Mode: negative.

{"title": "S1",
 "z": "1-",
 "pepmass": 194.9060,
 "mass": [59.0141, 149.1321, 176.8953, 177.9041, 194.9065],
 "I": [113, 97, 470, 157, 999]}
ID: Likely inorganic or metal-containing ion. Retention time: 6.6 min. Collision energy 40.

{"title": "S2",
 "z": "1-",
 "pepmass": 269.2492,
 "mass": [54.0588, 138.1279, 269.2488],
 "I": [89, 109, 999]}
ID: Best ion formula, uncertain: C17H33O2-. A better scan would help confirm this. Retention time: 6.6 min. Collision energy 40.

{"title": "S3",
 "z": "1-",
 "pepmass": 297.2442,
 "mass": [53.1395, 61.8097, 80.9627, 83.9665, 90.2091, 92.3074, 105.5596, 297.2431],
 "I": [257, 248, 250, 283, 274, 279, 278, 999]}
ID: Best ion formula, uncertain: C18H33O3-. A better scan would help confirm this. Some main peaks are unassigned, so the spectrum may be mixed. Retention time: 6.6 min. Collision energy 40.

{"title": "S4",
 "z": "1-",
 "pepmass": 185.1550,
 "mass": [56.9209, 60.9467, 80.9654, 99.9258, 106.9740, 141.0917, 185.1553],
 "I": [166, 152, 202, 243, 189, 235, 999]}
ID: Best ion formula, uncertain: C11H21O2-. A better scan would help confirm this. The spectrum may be mixed. Retention time: 6.6 min. Collision energy 40.

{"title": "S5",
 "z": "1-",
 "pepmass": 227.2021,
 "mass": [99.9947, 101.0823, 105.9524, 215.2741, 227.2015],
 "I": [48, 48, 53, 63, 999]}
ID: Best ion formula, uncertain: C14H27O2-. Retention time: 6.7 min. Collision energy 40.

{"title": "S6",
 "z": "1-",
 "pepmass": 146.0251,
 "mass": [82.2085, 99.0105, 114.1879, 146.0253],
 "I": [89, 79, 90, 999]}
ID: Best ion formula, uncertain: C8H4NO2-. A better scan would help confirm this. Retention time: 6.7 min. Collision energy 40.

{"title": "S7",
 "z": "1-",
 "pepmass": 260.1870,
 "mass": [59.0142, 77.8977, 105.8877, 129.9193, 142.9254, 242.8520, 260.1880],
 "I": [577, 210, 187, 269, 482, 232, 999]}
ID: Best ion formula, uncertain: C13H26NO4-. A better scan would help confirm this. The spectrum may be mixed. Retention time: 6.7 min. Collision energy 40.

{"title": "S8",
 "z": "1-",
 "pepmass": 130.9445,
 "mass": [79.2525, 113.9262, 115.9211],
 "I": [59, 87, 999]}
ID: Likely inorganic or metal-containing ion. Retention time: 6.7 min. Collision energy 40.

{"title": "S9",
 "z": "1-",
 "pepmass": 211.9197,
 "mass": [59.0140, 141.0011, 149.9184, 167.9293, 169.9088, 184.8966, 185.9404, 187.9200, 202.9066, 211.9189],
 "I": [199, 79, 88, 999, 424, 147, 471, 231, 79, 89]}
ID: Likely inorganic or metal-containing ion. Retention time: 6.8 min. Collision energy 40.

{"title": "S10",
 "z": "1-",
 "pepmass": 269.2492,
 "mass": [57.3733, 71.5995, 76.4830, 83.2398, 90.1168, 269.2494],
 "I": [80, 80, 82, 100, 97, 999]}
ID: Best ion formula, uncertain: C17H33O2-. A better scan would help confirm this. Retention time: 6.8 min. Collision energy 40.

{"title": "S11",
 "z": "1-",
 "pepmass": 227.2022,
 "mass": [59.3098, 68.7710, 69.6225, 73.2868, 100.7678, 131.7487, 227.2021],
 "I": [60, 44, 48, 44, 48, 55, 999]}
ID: Best ion formula, uncertain: C14H27O2-. A better scan would help confirm this. Retention time: 6.8 min. Collision energy 40.

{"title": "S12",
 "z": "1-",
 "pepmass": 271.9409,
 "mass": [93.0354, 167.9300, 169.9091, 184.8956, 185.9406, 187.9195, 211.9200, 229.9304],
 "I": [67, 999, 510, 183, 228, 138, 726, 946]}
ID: Likely inorganic or metal-containing ion. Retention time: 6.8 min. Collision energy 40.

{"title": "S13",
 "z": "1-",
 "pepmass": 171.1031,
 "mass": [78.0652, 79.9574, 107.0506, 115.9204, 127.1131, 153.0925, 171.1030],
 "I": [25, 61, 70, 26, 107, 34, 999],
 "label": ["", "", "C7H7O- (loss of C2H8O2)", "", "C8H15O- (loss of CO2)", "C9H13O2- (loss of H2O)", "C9H15O3- precursor"]}
ID: Best ion formula, uncertain: C9H15O3-. Retention time: 6.8 min. Collision energy 40.

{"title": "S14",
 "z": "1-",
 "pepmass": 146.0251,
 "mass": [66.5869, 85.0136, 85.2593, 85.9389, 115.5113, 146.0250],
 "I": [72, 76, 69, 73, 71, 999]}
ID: Best ion formula, uncertain: C8H4NO2-. A better scan would help confirm this. Retention time: 6.9 min. Collision energy 40.

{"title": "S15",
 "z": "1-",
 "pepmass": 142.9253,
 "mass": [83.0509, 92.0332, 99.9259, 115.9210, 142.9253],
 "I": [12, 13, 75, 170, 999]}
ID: Best ion formula, uncertain: C3BrN2-. Retention time: 6.9 min. Collision energy 40.

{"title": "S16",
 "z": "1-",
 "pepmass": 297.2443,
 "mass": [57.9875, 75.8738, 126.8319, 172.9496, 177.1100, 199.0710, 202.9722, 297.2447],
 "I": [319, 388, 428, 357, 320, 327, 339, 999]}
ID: Best ion formula, uncertain: C18H33O3-. Some main peaks are unassigned, so the spectrum may be mixed. Retention time: 6.9 min. Collision energy 40.

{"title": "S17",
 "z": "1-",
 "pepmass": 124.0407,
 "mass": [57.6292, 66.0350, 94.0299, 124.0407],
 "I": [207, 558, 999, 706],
 "label": ["", "C4H4N- (loss of C2H2O2)", "C5H4NO- (loss of CH2O)", "C6H6NO2- precursor"]}
ID: Composition C6H6NO2-; not identified further. Likely class: Organooxygen compounds. Retention time: 6.9 min. Collision energy 40.

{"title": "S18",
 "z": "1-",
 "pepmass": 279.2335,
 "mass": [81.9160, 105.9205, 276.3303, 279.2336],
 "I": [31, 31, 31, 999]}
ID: Best ion formula, uncertain: C18H31O2-. Retention time: 6.9 min. Collision energy 40.

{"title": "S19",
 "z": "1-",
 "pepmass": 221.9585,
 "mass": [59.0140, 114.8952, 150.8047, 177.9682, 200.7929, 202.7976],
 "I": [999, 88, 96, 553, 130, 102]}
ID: Likely inorganic or metal-containing ion. Retention time: 6.9 min. Collision energy 40.

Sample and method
Source: Mus musculus
MS platform: Thermo Q Exactive HF hybrid Orbitrap
Study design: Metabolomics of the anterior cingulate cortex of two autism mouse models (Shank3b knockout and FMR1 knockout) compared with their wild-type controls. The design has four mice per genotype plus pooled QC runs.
Genotype: wild type
Strain: FVB129 (wild-type control for FMR1)
Material: anterior cingulate cortex
This injection: sample source: Anterior Cingulate Cortex; treatment: WT
Dataset: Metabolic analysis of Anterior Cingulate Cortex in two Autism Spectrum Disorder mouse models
